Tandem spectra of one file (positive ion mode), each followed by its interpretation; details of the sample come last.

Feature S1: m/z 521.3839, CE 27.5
m/z:55.0552 | rel:11 | label:C4H7+
m/z:57.0708 | rel:26 | label:C4H9+
m/z:67.0551 | rel:20 | label:C5H7+
m/z:69.0706 | rel:10 | label:C5H9+
m/z:71.0863 | rel:15 | label:C5H11+
m/z:79.0550 | rel:22 | label:C6H7+
m/z:81.0706 | rel:24 | label:C6H9+
m/z:83.0863 | rel:12 | label:C6H11+
m/z:93.0705 | rel:28 | label:C7H9+
m/z:95.0861 | rel:41 | label:C7H11+
m/z:107.0860 | rel:22 | label:C8H11+
m/z:121.1014 | rel:10 | label:C9H13+
m/z:135.1170 | rel:33 | label:C10H15+
m/z:145.1013 | rel:20 | label:C11H13+
m/z:163.1119 | rel:48 | label:C11H15O+
m/z:181.1222 | rel:10 | label:C11H17O2+
m/z:227.1279 | rel:100 | label:C12H19O4+
m/z:521.3841 | rel:89 | label:C31H53O6+ precursor
Call: Best ion formula, uncertain: C31H53O6+. Estimated probability 0.81.

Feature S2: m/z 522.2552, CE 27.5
m/z:55.0551 | rel:10 | label:C4H7+
m/z:67.0551 | rel:24 | label:C5H7+
m/z:69.0707 | rel:11 | label:C5H9+
m/z:73.0292 | rel:13 | label:C3H5O2+
m/z:81.0706 | rel:13 | label:C6H9+
m/z:83.0863 | rel:21 | label:C6H11+
m/z:85.0290 | rel:10 | label:C4H5O2+
m/z:101.0238 | rel:47 | label:C4H5O3+
m/z:109.1016 | rel:82 | label:C8H13+
m/z:221.1539 | rel:9 | label:C14H21O2+
m/z:239.1644 | rel:73 | label:C14H23O3+
m/z:257.1749 | rel:100 | label:C14H25O4+
m/z:258.0016 | rel:17 | label:C9H6O9+•
m/z:271.0602 | rel:13 | label:C15H11O5+
m/z:272.0638 | rel:11
m/z:326.1107 | rel:10
m/z:360.0685 | rel:12
m/z:370.1366 | rel:16
Call: Best ion formula, uncertain: C23H40NO12+. Estimated probability 0.57.

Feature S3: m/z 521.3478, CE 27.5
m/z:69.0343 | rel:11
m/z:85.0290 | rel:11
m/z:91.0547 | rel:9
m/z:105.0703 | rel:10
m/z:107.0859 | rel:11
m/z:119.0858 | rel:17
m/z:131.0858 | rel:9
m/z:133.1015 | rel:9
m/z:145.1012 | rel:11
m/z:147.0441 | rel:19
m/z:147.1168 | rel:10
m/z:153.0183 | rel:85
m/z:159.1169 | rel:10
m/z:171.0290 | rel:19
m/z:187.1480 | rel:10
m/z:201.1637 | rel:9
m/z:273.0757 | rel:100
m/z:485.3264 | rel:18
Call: Precursor loses 2 H2O to 485.3264. Ranked ion formulas (unconfirmed): C30H49O7+ 0.87. The first would be C30H48O7 as [M+H]+. Under C30H49O7+: peaks explained: 485.3264 C30H45O5+, 273.0757 C15H13O5+, 201.1637 C15H21+, 187.1480 C14H19+, 171.0290 C7H7O5+, 159.1169 C12H15+, 153.0183 C7H5O4+, 147.1168 C11H15+, 147.0441 C9H7O2+, 145.1012 C11H13+, 133.1015 C10H13+, 131.0858 C10H11+, 119.0858 C9H11+, 107.0859 C8H11+, 105.0703 C8H9+, 91.0547 C7H7+, 85.0290 C4H5O2+, 69.0343 C4H5O+. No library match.

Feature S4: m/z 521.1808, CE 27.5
m/z:81.0706 | rel:6 | label:C6H9+
m/z:119.0497 | rel:5 | label:C8H7O+
m/z:123.0443 | rel:14 | label:C7H7O2+
m/z:147.0442 | rel:11 | label:C9H7O2+
m/z:243.0656 | rel:7 | label:C14H11O4+
m/z:257.0446 | rel:24 | label:C14H9O5+
m/z:259.0600 | rel:14 | label:C14H11O5+
m/z:271.0602 | rel:78 | label:C15H11O5+
m/z:279.0675 | rel:5
m/z:282.0526 | rel:7
m/z:283.0603 | rel:10 | label:C16H11O5+
m/z:301.0704 | rel:5 | label:C16H13O6+
m/z:310.1733 | rel:9
m/z:325.1072 | rel:71 | label:C19H17O5+
m/z:369.1335 | rel:100 | label:C21H21O6+
m/z:423.1074 | rel:22 | label:C23H19O8+
m/z:477.1552 | rel:6 | label:C27H25O8+
m/z:521.1805 | rel:68 | label:C29H29O9+ precursor
Call: Best ion formula, uncertain: C29H29O9+. Estimated probability 0.57.

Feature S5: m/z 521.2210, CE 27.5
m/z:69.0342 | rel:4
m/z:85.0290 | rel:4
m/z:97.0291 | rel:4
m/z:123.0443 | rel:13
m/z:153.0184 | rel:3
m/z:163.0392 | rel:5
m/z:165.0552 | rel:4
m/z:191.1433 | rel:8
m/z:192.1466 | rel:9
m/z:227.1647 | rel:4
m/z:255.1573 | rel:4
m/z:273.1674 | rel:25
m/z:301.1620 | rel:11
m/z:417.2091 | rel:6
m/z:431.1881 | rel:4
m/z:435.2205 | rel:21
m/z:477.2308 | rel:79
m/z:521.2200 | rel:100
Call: Precursor loses CO2 to 477.2308, C3H2O3 to 435.2205. Small ions: 123.0443 C7H7O2+, 97.0291 C5H5O2+, 85.0290 C4H5O2+. Ranked ion formulas (unconfirmed): C27H37O8S+ 0.19. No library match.

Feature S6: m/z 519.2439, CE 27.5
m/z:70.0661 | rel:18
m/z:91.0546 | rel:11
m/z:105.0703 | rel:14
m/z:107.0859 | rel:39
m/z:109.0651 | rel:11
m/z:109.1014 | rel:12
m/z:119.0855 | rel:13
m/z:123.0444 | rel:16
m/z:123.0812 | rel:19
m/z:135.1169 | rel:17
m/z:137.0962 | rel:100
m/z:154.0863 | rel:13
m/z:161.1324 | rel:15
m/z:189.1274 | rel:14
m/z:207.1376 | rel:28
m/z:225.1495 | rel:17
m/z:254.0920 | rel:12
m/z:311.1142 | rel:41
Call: Small ions: 161.1324 C12H17+, 154.0863 C8H12NO2+, 137.0962 C9H13O+, 135.1169 C10H15+, 123.0812 C8H11O+, 123.0444 C7H7O2+, 119.0855 C9H11+, 109.1014 C8H13+, 109.0651 C7H9O+, 107.0859 C8H11+, 105.0703 C8H9+, 91.0546 C7H7+. No confident formula. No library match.

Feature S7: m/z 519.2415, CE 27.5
m/z:70.0707 | rel:1
m/z:70.0748 | rel:1
m/z:95.0860 | rel:1 | label:C7H11+
m/z:109.1018 | rel:1 | label:C8H13+
m/z:135.1168 | rel:1 | label:C10H15+
m/z:193.1589 | rel:1 | label:C13H21O+
m/z:211.1700 | rel:2 | label:C13H23O2+
m/z:311.1125 | rel:1
m/z:357.1886 | rel:3 | label:C16H30NaO7+
m/z:459.2219 | rel:1 | label:C20H36NaO10+
m/z:487.2151 | rel:1 | label:C21H36NaO11+
m/z:519.2415 | rel:100 | label:C22H40NaO12+ precursor
Call: Best ion formula, uncertain: C22H40NaO12+. Estimated probability 0.88.
Ranked candidates for C22H40O12 [M+Na]+: CCCCCCCCCC(=O)OCC1OC(OC2(CO)OC(CO)C(O)C2O)C(O)C(O)C1O (27%); beta-Fructofuranosyl 4-O-decanoyl-glucopyranoside, CCCCCCCCCC(=O)OC1C(CO)OC(OC2(CO)OC(CO)C(O)C2O)C(O)C1O (8%); CCCCCCCCCC(=O)OCC1OC(CO)(OC2OC(OC)C(O)C(O)C2O)C(O)C1O (5%); other (60%)

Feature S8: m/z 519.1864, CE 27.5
m/z:85.0291 | rel:17 | label:C4H5O2+
m/z:137.0598 | rel:100 | label:C8H9O2+
m/z:161.0596 | rel:15 | label:C10H9O2+
m/z:165.0551 | rel:11 | label:C9H9O3+
m/z:191.0703 | rel:12 | label:C11H11O3+
m/z:217.0856 | rel:17 | label:C13H13O3+
m/z:219.0808 | rel:14 | label:C16H11O+
m/z:247.0757 | rel:15 | label:C17H11O2+
m/z:261.0913 | rel:16 | label:C18H13O2+
m/z:277.0865 | rel:12 | label:C18H13O3+
m/z:289.0862 | rel:21
m/z:307.0962 | rel:45 | label:C19H15O4+
m/z:309.1116 | rel:12
m/z:321.1121 | rel:47 | label:C20H17O4+
m/z:323.1275 | rel:14 | label:C20H19O4+
m/z:327.1225 | rel:45 | label:C19H19O5+
m/z:339.1226 | rel:40 | label:C20H19O5+
m/z:357.1337 | rel:26 | label:C20H21O6+
Call: [M+H]+ of C26H30O11; a weak lead is COc1cc(C2Oc3c(OC)cc(C=CC=O)cc3C2COC2OC(CO)C(O)C(O)C2O)ccc1O or something close to it. Likely class: 2-arylbenzofuran flavonoids. Estimated probability 0.51.
Ranked candidates for C26H30O11 [M+H]+: COc1cc(C2Oc3c(OC)cc(C=CC=O)cc3C2COC2OC(CO)C(O)C(O)C2O)ccc1O (20%); other (80%)

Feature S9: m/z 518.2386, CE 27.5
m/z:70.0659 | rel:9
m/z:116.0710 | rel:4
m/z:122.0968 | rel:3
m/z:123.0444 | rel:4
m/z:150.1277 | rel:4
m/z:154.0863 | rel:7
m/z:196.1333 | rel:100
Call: Ranked ion formulas (unconfirmed): C27H36NO9+ 0.83. Under C27H36NO9+: assigned ions: 196.1333 C11H18NO2+, 154.0863 C8H12NO2+. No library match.

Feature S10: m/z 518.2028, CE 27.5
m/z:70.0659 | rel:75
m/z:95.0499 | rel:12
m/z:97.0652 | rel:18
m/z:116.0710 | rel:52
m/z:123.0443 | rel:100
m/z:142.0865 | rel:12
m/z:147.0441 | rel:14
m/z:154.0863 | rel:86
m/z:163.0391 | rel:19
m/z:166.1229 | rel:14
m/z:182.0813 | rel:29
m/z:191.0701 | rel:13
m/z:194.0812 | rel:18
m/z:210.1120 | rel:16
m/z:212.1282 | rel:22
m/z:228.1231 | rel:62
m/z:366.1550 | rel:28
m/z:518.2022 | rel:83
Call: Small ions: 166.1229 C10H16NO+, 154.0863 C8H12NO2+, 142.0865 C7H12NO2+, 123.0443 C7H7O2+, 116.0710 C5H10NO2+, 97.0652 C6H9O+. No confident formula. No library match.

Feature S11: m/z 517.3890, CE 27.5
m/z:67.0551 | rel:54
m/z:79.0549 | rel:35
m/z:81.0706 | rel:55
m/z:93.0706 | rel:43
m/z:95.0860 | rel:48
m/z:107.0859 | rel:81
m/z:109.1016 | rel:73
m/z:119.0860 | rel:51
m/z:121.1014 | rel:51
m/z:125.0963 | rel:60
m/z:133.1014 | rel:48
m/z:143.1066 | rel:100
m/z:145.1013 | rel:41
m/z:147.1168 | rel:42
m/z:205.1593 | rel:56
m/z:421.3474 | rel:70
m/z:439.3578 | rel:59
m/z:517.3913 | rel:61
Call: Small ions: 147.1168 C11H15+, 145.1013 C11H13+, 143.1066 C8H15O2+, 133.1014 C10H13+, 125.0963 C8H13O+, 121.1014 C9H13+, 119.0860 C9H11+, 109.1016 C8H13+, 107.0859 C8H11+, 95.0860 C7H11+, 93.0706 C7H9+, 81.0706 C6H9+, 79.0549 C6H7+. No confident formula. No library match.

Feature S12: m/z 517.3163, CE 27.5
m/z:67.0551 | rel:61 | label:C5H7+
m/z:81.0706 | rel:44 | label:C6H9+
m/z:91.0547 | rel:46 | label:C7H7+
m/z:95.0862 | rel:39 | label:C7H11+
m/z:105.0703 | rel:73 | label:C8H9+
m/z:109.1014 | rel:41 | label:C8H13+
m/z:119.0857 | rel:57 | label:C9H11+
m/z:131.0858 | rel:43 | label:C10H11+
m/z:139.0390 | rel:51 | label:C7H7O3+
m/z:145.1010 | rel:50 | label:C11H13+
m/z:157.1010 | rel:49 | label:C12H13+
m/z:159.1169 | rel:55 | label:C12H15+
m/z:163.0390 | rel:54 | label:C9H7O3+
m/z:173.1327 | rel:50 | label:C13H17+
m/z:201.1273 | rel:100 | label:C14H17O+
m/z:247.1319 | rel:61
m/z:435.2895 | rel:51 | label:C29H39O3+
m/z:469.2957 | rel:39 | label:C29H41O5+
Call: C30H45O7+; most likely C30H44O7 as [M+H]+. No structure assigned. Estimated probability 0.84.

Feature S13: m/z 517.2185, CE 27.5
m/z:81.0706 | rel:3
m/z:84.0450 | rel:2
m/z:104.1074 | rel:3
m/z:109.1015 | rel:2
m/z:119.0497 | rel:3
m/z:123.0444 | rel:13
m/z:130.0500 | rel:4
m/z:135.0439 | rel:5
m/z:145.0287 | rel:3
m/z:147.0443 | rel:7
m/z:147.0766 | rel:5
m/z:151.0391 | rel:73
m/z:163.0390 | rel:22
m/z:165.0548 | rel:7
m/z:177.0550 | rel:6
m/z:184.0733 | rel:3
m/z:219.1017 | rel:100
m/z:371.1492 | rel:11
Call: Small ions: 123.0444 C7H7O2+. Ranked ion formulas (unconfirmed): C26H33N2O9+ 0.48. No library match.

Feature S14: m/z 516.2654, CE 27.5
m/z:55.0551 | rel:27 | label:C4H7+
m/z:57.0343 | rel:12 | label:C3H5O+
m/z:59.0500 | rel:60 | label:C3H7O+
m/z:67.0550 | rel:70 | label:C5H7+
m/z:79.0549 | rel:12 | label:C6H7+
m/z:81.0706 | rel:19 | label:C6H9+
m/z:83.0862 | rel:14 | label:C6H11+
m/z:85.0291 | rel:21 | label:C4H5O2+
m/z:97.1017 | rel:18 | label:C7H13+
m/z:109.1016 | rel:65 | label:C8H13+
m/z:117.0914 | rel:18 | label:C6H13O2+
m/z:125.0963 | rel:23 | label:C8H13O+
m/z:155.1067 | rel:14 | label:C9H15O2+
m/z:163.0391 | rel:21 | label:C9H7O3+
m/z:173.1174 | rel:41 | label:C9H17O3+
m/z:229.1436 | rel:100 | label:C12H21O4+
m/z:251.1854 | rel:55 | label:C12H27O5+
m/z:319.1750 | rel:18 | label:C15H27O7+
Call: C21H42NO13+; most likely C21H38O13 as [M+NH4]+. No structure assigned. Estimated probability 0.90.

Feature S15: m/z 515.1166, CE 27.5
m/z:85.0292 | rel:1
m/z:91.0549 | rel:7 | label:C7H7+
m/z:97.0289 | rel:1
m/z:97.0653 | rel:2 | label:C6H9O+
m/z:147.0441 | rel:1 | label:C9H7O2+
m/z:163.0393 | rel:2 | label:C9H7O3+
m/z:167.0709 | rel:1
m/z:177.0555 | rel:1
m/z:185.0426 | rel:1
m/z:215.0709 | rel:1
m/z:227.0526 | rel:2 | label:C8H12NaO6+
m/z:259.0970 | rel:1
m/z:266.0548 | rel:5 | label:C14H11NaO4+•
m/z:267.0627 | rel:4 | label:C14H12NaO4+
m/z:271.0424 | rel:3 | label:C9H12NaO8+
m/z:429.1143 | rel:3
m/z:471.1268 | rel:32 | label:C22H24NaO10+
m/z:515.1165 | rel:100 | label:C23H24NaO12+ precursor
Call: C23H24NaO12+; most likely C23H24O12 as [M+Na]+. No structure assigned. Estimated probability 0.88.
Ranked candidates for C23H24O12 [M+Na]+: O=C(O)CC(=O)OCC1OC(Oc2c(O)cc(O)cc2C=Cc2ccc(O)cc2)C(O)C(O)C1O (in silico) (15%); COc1cc(C=Cc2ccc(OC3OC(COC(=O)CC(=O)O)C(O)C(O)C3O)cc2)oc(=O)c1 (9%); other (76%)

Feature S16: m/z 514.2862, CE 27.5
m/z:67.0551 | rel:6 | label:C5H7+
m/z:79.0549 | rel:6 | label:C6H7+
m/z:81.0342 | rel:62 | label:C5H5O+
m/z:83.0862 | rel:17 | label:C6H11+
m/z:91.0549 | rel:7 | label:C7H7+
m/z:95.0497 | rel:18 | label:C6H7O+
m/z:111.0809 | rel:8 | label:C7H11O+
m/z:119.0858 | rel:7 | label:C9H11+
m/z:129.0700 | rel:7 | label:C10H9+
m/z:131.0855 | rel:6 | label:C10H11+
m/z:147.1170 | rel:7 | label:C11H15+
m/z:157.1012 | rel:8 | label:C12H13+
m/z:175.1118 | rel:11 | label:C12H15O+
m/z:193.1225 | rel:61 | label:C12H17O2+
m/z:267.1591 | rel:36 | label:C15H23O4+
m/z:285.1696 | rel:100
m/z:309.1689 | rel:9
m/z:373.1405 | rel:11
Call: C22H44NO12+; most likely C22H40O12 as [M+NH4]+. No structure assigned. Estimated probability 0.96.

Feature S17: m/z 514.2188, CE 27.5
m/z:94.0657 | rel:10 | label:C6H8N+
m/z:108.0449 | rel:23 | label:C6H6NO+
m/z:122.0603 | rel:36 | label:C7H8NO+
m/z:140.0707 | rel:82 | label:C7H10NO2+
m/z:146.0601 | rel:31 | label:C9H8NO+
m/z:168.0658 | rel:22 | label:C8H10NO3+
m/z:172.0394 | rel:11 | label:C10H6NO2+
m/z:173.0474 | rel:12 | label:C10H7NO2+•
m/z:174.0552 | rel:57 | label:C10H8NO2+
m/z:191.0575 | rel:7
m/z:204.0658 | rel:18 | label:C11H10NO3+
m/z:206.0814 | rel:12 | label:C11H12NO3+
m/z:285.1233 | rel:10 | label:C16H17N2O3+
m/z:299.1029 | rel:8 | label:C16H15N2O4+
m/z:313.1182 | rel:44 | label:C17H17N2O4+
m/z:341.1134 | rel:25 | label:C18H17N2O5+
m/z:373.1396 | rel:8 | label:C19H21N2O6+
m/z:482.1927 | rel:100 | label:C25H28N3O7+
Call: Best ion formula, uncertain: C26H32N3O8+. Estimated probability 0.59.

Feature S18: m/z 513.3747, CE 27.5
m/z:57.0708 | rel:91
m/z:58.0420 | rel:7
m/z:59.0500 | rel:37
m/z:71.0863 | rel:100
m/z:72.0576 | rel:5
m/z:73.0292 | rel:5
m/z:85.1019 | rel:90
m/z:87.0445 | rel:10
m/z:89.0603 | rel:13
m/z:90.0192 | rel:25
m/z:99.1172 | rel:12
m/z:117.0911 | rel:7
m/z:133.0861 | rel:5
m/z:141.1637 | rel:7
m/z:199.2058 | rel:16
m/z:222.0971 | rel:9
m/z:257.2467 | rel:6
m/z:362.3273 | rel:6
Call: Small ions: 141.1637 C10H21+, 117.0911 C6H13O2+, 99.1172 C7H15+, 89.0603 C4H9O2+, 87.0445 C4H7O2+, 85.1019 C6H13+. No confident formula. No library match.

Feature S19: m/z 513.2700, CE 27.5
m/z:69.0343 | rel:13 | label:C4H5O+
m/z:85.0291 | rel:25 | label:C4H5O2+
m/z:91.0549 | rel:8 | label:C7H7+
m/z:93.0705 | rel:10 | label:C7H9+
m/z:97.0290 | rel:9 | label:C5H5O2+
m/z:105.0704 | rel:10 | label:C8H9+
m/z:119.0858 | rel:10 | label:C9H11+
m/z:123.0807 | rel:20 | label:C8H11O+
m/z:135.0807 | rel:12 | label:C9H11O+
m/z:147.0806 | rel:20 | label:C10H11O+
m/z:149.0964 | rel:18 | label:C10H13O+
m/z:205.1225 | rel:9 | label:C13H17O2+
m/z:213.1273 | rel:8 | label:C15H17O+
m/z:255.1750 | rel:9 | label:C18H23O+
m/z:297.1850 | rel:46
m/z:315.1956 | rel:75 | label:C20H27O3+
m/z:333.2061 | rel:100 | label:C20H29O4+
m/z:351.2168 | rel:97 | label:C20H31O5+
Call: C26H41O10+; most likely C26H40O10 as [M+H]+. No structure assigned. Estimated probability 0.88.

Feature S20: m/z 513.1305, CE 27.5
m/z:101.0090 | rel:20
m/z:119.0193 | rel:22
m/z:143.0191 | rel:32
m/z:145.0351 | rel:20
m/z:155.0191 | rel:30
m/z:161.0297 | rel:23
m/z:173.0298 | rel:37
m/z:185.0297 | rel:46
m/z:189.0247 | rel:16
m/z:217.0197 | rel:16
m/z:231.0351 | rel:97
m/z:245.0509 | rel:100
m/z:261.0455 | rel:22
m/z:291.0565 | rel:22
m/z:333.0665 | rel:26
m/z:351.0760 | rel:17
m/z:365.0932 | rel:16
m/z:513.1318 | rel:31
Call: Precursor loses C6H12O6 to 333.0665, C12H20O10 to 189.0247. Ranked ion formulas (unconfirmed): C23H26N2NaO8S+ 0.17. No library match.

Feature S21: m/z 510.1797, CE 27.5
m/z:91.0549 | rel:38 | label:C7H7+
m/z:106.0418 | rel:18 | label:C7H6O+•
m/z:119.0495 | rel:39 | label:C8H7O+
m/z:121.0652 | rel:27 | label:C8H9O+
m/z:147.0440 | rel:17 | label:C9H7O2+
m/z:149.0598 | rel:33 | label:C9H9O2+
m/z:151.0755 | rel:24 | label:C9H11O2+
m/z:161.0598 | rel:29 | label:C10H9O2+
m/z:167.0705 | rel:47 | label:C9H11O3+
m/z:175.0755 | rel:12 | label:C11H11O2+
m/z:177.0548 | rel:24 | label:C10H9O3+
m/z:179.0708 | rel:16 | label:C10H11O3+
m/z:181.0861 | rel:18 | label:C10H13O3+
m/z:187.0756 | rel:14 | label:C12H11O2+
m/z:191.0707 | rel:15 | label:C11H11O3+
m/z:205.0861 | rel:48 | label:C12H13O3+
m/z:209.0809 | rel:100 | label:C11H13O4+
m/z:235.0965 | rel:15 | label:C13H15O4+
Call: Best ion formula, uncertain: C24H32NO9S+. Estimated probability 0.79.

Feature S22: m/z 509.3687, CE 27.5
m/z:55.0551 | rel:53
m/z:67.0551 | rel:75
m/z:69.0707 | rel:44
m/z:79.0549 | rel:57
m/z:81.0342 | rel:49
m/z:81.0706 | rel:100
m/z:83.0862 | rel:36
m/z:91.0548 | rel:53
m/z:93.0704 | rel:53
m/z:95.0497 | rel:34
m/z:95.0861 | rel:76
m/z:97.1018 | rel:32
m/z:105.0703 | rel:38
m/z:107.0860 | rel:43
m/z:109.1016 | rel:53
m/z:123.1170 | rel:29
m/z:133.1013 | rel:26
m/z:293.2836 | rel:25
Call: Small ions: 133.1013 C10H13+, 123.1170 C9H15+, 109.1016 C8H13+, 107.0860 C8H11+, 105.0703 C8H9+, 97.1018 C7H13+, 95.0861 C7H11+, 95.0497 C6H7O+, 93.0704 C7H9+, 91.0548 C7H7+, 83.0862 C6H11+, 81.0706 C6H9+. Commonly read as 91.0548 (benzyl or tropylium), though other structures fit. No confident formula. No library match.

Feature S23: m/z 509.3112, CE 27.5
m/z:55.0552 | rel:67 | label:C4H7+
m/z:67.0551 | rel:66 | label:C5H7+
m/z:79.0550 | rel:79 | label:C6H7+
m/z:81.0706 | rel:77 | label:C6H9+
m/z:91.0549 | rel:64 | label:C7H7+
m/z:93.0705 | rel:80 | label:C7H9+
m/z:95.0498 | rel:65 | label:C6H7O+
m/z:95.0861 | rel:35 | label:C7H11+
m/z:97.1017 | rel:48 | label:C7H13+
m/z:107.0496 | rel:48 | label:C7H7O+
m/z:107.0859 | rel:46 | label:C8H11+
m/z:109.0653 | rel:51 | label:C7H9O+
m/z:125.0964 | rel:41 | label:C8H13O+
m/z:367.2275 | rel:90
m/z:385.2378 | rel:71
m/z:459.2750 | rel:100 | label:C27H39O6+
m/z:477.2848 | rel:50 | label:C27H41O7+
m/z:491.3002 | rel:39 | label:C28H43O7+
Call: Best ion formula, uncertain: C28H45O8+. Estimated probability 0.78.

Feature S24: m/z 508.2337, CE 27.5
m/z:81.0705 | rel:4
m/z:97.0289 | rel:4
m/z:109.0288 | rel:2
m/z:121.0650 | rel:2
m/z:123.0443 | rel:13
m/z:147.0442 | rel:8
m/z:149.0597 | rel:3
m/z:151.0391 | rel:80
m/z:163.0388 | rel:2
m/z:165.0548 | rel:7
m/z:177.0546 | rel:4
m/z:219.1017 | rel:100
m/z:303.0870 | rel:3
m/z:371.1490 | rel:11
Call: Ranked ion formulas (unconfirmed): C29H34NO7+ 0.75. The first would be C29H33NO7 as [M+H]+. Under C29H34NO7+: main product ions: 371.1490 C21H23O6+, 219.1017 C13H15O3+, 177.0546 C10H9O3+, 165.0548 C9H9O3+, 151.0391 C8H7O3+, 147.0442 C9H7O2+, 123.0443 C7H7O2+, 97.0289 C5H5O2+, 81.0705 C6H9+. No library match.

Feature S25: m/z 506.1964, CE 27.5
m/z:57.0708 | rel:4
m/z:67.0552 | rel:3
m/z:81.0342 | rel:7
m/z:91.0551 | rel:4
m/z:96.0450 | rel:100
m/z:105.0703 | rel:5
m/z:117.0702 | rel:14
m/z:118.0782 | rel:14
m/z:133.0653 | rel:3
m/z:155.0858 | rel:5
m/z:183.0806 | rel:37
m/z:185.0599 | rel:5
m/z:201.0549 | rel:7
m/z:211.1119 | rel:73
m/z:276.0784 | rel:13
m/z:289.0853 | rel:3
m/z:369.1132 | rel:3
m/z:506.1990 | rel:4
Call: Ranked ion formulas (unconfirmed): C32H28NO5+ 0.78. Under C32H28NO5+: assigned ions: 211.1119 C15H15O+, 201.0549 C12H9O3+, 185.0599 C12H9O2+, 183.0806 C13H11O+, 155.0858 C12H11+, 117.0702 C9H9+, 105.0703 C8H9+, 96.0450 C5H6NO+, 91.0551 C7H7+, 81.0342 C5H5O+, 57.0708 C4H9+. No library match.

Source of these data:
Source given for the study: Coffea arabica
Mass spectrometer: Q Exactive
Dataset: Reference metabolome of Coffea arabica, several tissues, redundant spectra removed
